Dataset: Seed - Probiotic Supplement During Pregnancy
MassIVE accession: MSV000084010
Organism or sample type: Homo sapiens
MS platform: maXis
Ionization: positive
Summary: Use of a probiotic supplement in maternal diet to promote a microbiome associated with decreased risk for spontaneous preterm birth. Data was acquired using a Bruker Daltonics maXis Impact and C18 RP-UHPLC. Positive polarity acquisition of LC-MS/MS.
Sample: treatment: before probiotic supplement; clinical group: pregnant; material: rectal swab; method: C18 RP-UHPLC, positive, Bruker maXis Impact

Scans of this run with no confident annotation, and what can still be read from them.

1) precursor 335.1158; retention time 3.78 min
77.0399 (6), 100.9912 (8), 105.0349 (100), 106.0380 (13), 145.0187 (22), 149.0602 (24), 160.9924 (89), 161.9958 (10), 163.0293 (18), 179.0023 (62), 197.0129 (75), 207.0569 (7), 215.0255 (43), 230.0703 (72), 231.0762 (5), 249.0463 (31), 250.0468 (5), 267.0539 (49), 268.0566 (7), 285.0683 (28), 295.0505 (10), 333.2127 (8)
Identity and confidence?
Likely metal adduct ion. Confidence 0.66.

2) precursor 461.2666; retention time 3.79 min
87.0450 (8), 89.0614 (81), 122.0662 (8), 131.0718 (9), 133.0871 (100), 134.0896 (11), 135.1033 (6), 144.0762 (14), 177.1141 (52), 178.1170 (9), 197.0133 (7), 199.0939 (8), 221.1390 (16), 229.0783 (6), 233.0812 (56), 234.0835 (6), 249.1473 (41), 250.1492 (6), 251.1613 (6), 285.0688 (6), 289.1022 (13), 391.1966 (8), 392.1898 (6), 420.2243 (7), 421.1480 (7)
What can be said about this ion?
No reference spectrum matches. No confident formula. Small ions: 89.0614 C4H9O2+, 87.0450 C4H7O2+.

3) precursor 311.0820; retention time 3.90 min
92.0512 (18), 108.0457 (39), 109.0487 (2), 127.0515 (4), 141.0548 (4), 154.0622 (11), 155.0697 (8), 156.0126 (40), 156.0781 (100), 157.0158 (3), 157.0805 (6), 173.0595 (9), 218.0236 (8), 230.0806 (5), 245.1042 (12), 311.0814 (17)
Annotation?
Likely Sulfadimethoxine, COc1cc(NS(=O)(=O)c2ccc(N)cc2)nc(OC)n1 (C12H14N4O4S, [M+H]+). Class: Benzene and substituted derivatives. Confidence 0.79.
Structure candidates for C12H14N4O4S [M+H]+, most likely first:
Sulfadimethoxine, COc1cc(NS(=O)(=O)c2ccc(N)cc2)nc(OC)n1: 0.79
sulphamoprine, COc1cc(OC)nc(NS(=O)(=O)c2ccc(N)cc2)n1: 0.09
Sulfadoxine, COc1ncnc(NS(=O)(=O)c2ccc(N)cc2)c1OC: 0.05
none of these: 0.07
Peak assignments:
311.0814: C12H15N4O4S+ (precursor)
245.1042: C12H13N4O2+ loss of H2O2S
218.0236: C6H8N3O4S+ (piece *S(=O)(=O)Nc1cc(OC)nc(OC)n1)
156.0781: C6H10N3O2+ (piece *Nc1cc(OC)nc(OC)n1)
156.0126: C6H6NO2S+ (piece *S(=O)(=O)c1ccc(N)cc1)
155.0697: C8H11O3+ loss of C4H4N4OS
154.0622: C6H8N3O2+ (piece *Nc1cc(OC)nc(OC)n1)
108.0457: C6H6NO+

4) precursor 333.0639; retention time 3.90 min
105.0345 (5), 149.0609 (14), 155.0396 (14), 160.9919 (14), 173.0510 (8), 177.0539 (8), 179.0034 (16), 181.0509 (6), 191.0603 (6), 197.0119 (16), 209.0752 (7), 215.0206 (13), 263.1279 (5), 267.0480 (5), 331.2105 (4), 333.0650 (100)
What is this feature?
Likely Sulfadimethoxine, COc1cc(NS(=O)(=O)c2ccc(N)cc2)nc(OC)n1 (C12H14N4O4S, [M+Na]+). Class: Benzene and substituted derivatives. Another ion of the same compound would help confirm this. Confidence 0.74.
Peak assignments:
333.0650: C12H14N4NaO4S+ (precursor)
209.0752: C10H13N2OS+ loss of C2HN2NaO3
155.0396: C5H7N4S+ loss of C7H7NaO4
149.0609: C9H9O2+ loss of C3H5N4NaO2S
105.0345: C7H5O+

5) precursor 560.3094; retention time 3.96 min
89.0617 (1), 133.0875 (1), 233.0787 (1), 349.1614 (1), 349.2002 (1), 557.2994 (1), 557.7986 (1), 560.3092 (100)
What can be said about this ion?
C27H46NO11+; most likely C27H42O11 as [M+NH4]+. No structure assigned. This scan alone may not settle the call. Confidence 0.77.
Structure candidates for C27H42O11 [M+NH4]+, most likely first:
CC12CCC(OC3OC(C(=O)O)C(O)C(O)C3O)CC1CCC1C2C(O)CC2(C)C1CCC2(O)C(=O)CO: 0.09
Cortolone-3-glucuronide, CC12CC(OC3OC(C(=O)O)C(O)C(O)C3O)CCC1CCC1C2C(=O)CC2(C)C1CCC2(O)C(O)CO: 0.07
none of these: 0.84
Peak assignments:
560.3092: C27H46NO11+ (precursor)
349.2002: C20H29O5+
233.0787: C13H13O4+
133.0875: C6H13O3+
89.0617: C4H9O2+

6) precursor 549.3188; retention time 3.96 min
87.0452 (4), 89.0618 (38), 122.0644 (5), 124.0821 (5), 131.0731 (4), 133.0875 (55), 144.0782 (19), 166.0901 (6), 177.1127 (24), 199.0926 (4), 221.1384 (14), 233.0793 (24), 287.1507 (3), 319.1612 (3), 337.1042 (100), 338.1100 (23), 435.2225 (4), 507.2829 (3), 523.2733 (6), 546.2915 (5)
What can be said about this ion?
Ion formula probably C23H49O14+. This scan alone may not settle the call. Some main peaks are unassigned, so the spectrum may be mixed.

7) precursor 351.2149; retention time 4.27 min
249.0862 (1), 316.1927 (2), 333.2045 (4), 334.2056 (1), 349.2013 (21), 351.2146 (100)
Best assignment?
Ion formula probably C18H32NaO5+.

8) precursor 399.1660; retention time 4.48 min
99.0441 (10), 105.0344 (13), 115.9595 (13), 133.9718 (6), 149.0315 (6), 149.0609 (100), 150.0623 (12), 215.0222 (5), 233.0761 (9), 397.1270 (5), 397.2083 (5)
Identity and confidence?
C19H27O9+; most likely C19H26O9 as [M+H]+. No structure assigned. Class: Benzene and substituted derivatives. Confidence 0.86.
Structure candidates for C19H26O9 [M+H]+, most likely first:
O=C(O)CCC(=O)OCCOCCOCCOCCOC(=O)c1ccccc1 (in silico): 0.20
none of these: 0.80
Peak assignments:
149.0609: C9H9O2+
105.0344: C7H5O+
99.0441: C5H7O2+

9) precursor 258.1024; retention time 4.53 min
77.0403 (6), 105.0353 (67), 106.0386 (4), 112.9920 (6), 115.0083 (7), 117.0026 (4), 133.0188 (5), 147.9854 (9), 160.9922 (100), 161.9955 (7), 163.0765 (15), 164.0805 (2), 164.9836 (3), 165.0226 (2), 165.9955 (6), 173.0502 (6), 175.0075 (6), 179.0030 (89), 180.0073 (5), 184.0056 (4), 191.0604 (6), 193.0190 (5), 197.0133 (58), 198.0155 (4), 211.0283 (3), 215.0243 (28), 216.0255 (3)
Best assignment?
Likely metal adduct ion. Confidence 0.55.

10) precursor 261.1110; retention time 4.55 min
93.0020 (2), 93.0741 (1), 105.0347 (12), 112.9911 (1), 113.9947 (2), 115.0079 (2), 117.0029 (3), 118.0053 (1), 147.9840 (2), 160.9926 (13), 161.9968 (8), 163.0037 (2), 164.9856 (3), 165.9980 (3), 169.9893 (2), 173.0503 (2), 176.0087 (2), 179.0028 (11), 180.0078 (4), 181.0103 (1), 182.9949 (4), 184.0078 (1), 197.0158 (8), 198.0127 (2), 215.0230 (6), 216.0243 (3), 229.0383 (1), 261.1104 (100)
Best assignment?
Composition C13H18NaO4+; not identified further. Another ion of the same compound would help confirm this.

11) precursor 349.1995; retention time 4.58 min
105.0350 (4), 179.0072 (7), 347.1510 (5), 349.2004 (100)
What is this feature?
Composition C18H30NaO5+; not identified further. Another ion of the same compound would help confirm this.

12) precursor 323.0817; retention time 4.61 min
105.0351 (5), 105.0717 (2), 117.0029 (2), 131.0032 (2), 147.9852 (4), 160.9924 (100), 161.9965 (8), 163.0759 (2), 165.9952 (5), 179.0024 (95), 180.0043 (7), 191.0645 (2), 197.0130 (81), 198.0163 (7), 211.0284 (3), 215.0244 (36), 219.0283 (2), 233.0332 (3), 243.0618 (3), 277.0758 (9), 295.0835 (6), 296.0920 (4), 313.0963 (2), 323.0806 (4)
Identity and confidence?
Likely metal adduct ion. Confidence 0.71.

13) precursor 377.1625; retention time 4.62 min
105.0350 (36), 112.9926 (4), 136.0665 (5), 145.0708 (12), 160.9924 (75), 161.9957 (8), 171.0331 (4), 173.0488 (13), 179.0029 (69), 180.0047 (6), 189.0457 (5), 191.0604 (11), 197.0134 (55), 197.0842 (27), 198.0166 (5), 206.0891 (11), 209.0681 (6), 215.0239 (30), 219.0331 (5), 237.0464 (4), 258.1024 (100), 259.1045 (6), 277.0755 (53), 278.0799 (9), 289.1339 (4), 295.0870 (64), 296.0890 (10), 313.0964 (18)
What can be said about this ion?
Likely metal adduct ion. Confidence 0.54.

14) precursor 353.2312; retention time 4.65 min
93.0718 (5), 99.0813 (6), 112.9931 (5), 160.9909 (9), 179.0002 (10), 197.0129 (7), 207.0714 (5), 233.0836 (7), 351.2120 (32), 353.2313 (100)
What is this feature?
Ion formula probably C18H34NaO5+. This scan alone may not settle the call.

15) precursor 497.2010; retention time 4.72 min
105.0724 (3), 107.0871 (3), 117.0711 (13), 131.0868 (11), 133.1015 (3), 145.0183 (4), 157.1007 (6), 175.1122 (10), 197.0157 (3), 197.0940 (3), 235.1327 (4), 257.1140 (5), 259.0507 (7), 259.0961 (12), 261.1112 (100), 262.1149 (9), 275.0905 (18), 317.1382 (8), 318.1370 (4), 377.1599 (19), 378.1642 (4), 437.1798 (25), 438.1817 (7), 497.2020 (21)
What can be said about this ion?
Likely metal adduct ion. Confidence 0.51.
